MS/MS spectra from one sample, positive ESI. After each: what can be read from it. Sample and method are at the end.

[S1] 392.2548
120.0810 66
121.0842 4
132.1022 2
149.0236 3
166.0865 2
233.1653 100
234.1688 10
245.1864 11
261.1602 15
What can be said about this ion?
[M+H]+ of C21H33N3O4; a weak lead is Phe-Leu-Leu, CC(C)CC(NC(=O)C(CC(C)C)NC(=O)C(N)Cc1ccccc1)C(=O)O or something close to it. Retention time: 218 s.
Chance of each structure for C21H33N3O4 [M+H]+: Phe-Leu-Leu, CC(C)CC(NC(=O)C(CC(C)C)NC(=O)C(N)Cc1ccccc1)C(=O)O 0.34; Phe-Leu-Ile, CCC(C)C(NC(=O)C(CC(C)C)NC(=O)C(N)Cc1ccccc1)C(=O)O 0.14; Phe-Ile-Leu, CCC(C)C(NC(=O)C(N)Cc1ccccc1)C(=O)NC(CC(C)C)C(=O)O 0.08; Phe-Ile-Ile, CCC(C)C(NC(=O)C(NC(=O)C(N)Cc1ccccc1)C(C)CC)C(=O)O 0.05; other 0.39
Peaks: 233.1653 C14H21N2O+; 245.1864 C12H25N2O3+; 261.1602 C15H21N2O2+

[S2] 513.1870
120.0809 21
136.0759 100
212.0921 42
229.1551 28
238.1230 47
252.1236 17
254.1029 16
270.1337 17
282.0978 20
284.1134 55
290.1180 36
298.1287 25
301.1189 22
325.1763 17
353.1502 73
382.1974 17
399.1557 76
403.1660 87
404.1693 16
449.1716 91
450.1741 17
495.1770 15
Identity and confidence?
Likely formula C26H28N2O9 ([M+H]+, ion C26H29N2O9+). Retention time: 219 s.
Peaks: 136.0759 C8H10NO+; 212.0921 C10H14NO4+; 229.1551 C11H21N2O3+; 238.1230 C16H16NO+; 252.1236 C13H18NO4+; 254.1029 C12H16NO5+; 270.1337 C13H20NO5+; 282.0978 C13H16NO6+; 284.1134 C13H18NO6+; 290.1180 C19H16NO2+; 298.1287 C14H20NO6+; 301.1189 C16H17N2O4+; 353.1502 C20H21N2O4+; 399.1557 C21H23N2O6+; 403.1660 C24H23N2O4+; 449.1716 C25H25N2O6+ (loss of CH2O2 + H2O); 495.1770 C26H27N2O8+ (loss of H2O)

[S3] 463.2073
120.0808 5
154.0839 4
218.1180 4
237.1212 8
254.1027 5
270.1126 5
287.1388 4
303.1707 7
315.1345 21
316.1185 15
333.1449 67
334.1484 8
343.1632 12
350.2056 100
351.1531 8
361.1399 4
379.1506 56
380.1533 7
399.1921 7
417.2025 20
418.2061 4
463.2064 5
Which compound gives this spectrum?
Likely formula C23H30N2O8 ([M+H]+, ion C23H31N2O8+). Class: Carboxylic acids and derivatives. Retention time: 219 s.
Peaks: 218.1180 C13H16NO2+; 254.1027 C12H16NO5+; 270.1126 C16H16NO3+; 303.1707 C17H23N2O3+; 315.1345 C17H19N2O4+; 316.1185 C17H18NO5+; 333.1449 C17H21N2O5+; 343.1632 C16H25NO7+•; 379.1506 C18H23N2O7+ (loss of C5H8O); 399.1921 C22H27N2O5+ (loss of CH2O2 + H2O); 417.2025 C22H29N2O6+ (loss of CH2O2); 463.2064 C23H31N2O8+ (precursor)

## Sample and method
Source: Methylibium sp. YR605
MS platform: Q Exactive
Preparation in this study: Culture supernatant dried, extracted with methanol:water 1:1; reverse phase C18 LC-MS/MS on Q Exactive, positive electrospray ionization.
Strain: Methylibium sp. YR605
Method: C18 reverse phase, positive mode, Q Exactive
Extract: methanol-water (1:1)
Medium: R2A
Material: culture supernatant
Title: Populus trees 153 microbial isolates
